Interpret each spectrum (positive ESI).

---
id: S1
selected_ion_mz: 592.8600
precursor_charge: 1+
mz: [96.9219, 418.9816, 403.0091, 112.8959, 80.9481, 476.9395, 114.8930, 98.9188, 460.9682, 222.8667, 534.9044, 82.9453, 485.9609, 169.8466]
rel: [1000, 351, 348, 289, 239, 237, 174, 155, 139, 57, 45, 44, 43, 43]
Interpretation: Likely inorganic or metal-containing ion. Confidence 0.80. It comes off at 0.3 min.

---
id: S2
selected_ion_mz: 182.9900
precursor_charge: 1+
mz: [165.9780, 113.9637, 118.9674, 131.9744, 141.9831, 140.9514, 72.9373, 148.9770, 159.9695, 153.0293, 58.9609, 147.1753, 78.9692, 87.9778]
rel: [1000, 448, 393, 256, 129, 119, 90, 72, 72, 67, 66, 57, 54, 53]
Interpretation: Likely inorganic or metal-containing ion. Confidence 0.80. It comes off at 3.8 min.

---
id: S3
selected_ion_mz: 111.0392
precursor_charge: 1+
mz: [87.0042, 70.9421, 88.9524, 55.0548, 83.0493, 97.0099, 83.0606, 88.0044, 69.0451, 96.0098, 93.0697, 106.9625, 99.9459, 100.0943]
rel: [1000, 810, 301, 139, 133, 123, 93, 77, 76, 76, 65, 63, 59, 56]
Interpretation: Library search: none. Formula: undetermined. It comes off at 4.3 min.

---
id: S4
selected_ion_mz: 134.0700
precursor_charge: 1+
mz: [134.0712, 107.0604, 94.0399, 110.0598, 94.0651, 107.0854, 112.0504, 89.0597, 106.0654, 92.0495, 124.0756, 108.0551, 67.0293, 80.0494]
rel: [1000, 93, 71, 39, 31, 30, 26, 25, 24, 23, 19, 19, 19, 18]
label: ["C7H8N3+ (precursor)", "C6H7N2+ (HCN lost)", "C4H4N3+ (C3H4 lost)", null, "C6H8N+ (CN2 lost)", null, null, null, null, "C6H6N+ (CH2N2 lost)", null, "C5H6N3+ (C2H2 lost)", "C3H3N2+ (C4H5N lost)", "C5H6N+ (C2H2N2 lost)"]
Interpretation: Likely formula C7H7N3 ([M+H]+, ion C7H8N3+). Confidence 0.88. It comes off at 11.7 min.

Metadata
Species: Homo sapiens
Acquired on: Q Exactive
Preparation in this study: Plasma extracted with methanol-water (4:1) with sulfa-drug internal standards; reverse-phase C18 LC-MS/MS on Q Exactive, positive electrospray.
Method: C18 positive mode Q Exactive
Time: Visit1
Sampling clock time: 5:20
Clinical group: sleep deprivation
Extract: methanol-water (4:1)
Material: blood plasma
Dataset: ONR Primary - Human-Plasma
MassIVE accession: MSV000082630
